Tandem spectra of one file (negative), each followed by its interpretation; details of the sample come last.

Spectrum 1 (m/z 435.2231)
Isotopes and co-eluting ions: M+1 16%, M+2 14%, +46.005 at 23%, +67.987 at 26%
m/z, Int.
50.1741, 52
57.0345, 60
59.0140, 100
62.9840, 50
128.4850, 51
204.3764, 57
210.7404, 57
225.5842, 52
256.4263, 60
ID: Ion formula C20H35O10-; adduct and structure open. This scan alone may not settle the call. Much of the strong signal is not assigned to this ion. Observed at 767 s. CE 30.

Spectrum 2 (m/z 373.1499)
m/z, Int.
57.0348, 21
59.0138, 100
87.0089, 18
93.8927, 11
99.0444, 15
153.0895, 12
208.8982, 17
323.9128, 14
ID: Tentative composition C17H25O9-. This scan alone may not settle the call. Confidence 0.79. The spectrum may be mixed. Observed at 767 s. CE 30.
Peaks:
  57.0348 C3H5O-
  59.0138 C2H3O2-
  87.0089 C3H3O3-
  99.0444 C5H7O2-

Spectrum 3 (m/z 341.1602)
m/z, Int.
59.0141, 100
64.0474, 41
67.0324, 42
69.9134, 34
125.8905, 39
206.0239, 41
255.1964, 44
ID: Tentative composition C17H25O7-. The spectrum may be mixed. Observed at 767 s. CE 30.

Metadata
Acquired on: Thermo Orbitrap ID-X Tribrid
Run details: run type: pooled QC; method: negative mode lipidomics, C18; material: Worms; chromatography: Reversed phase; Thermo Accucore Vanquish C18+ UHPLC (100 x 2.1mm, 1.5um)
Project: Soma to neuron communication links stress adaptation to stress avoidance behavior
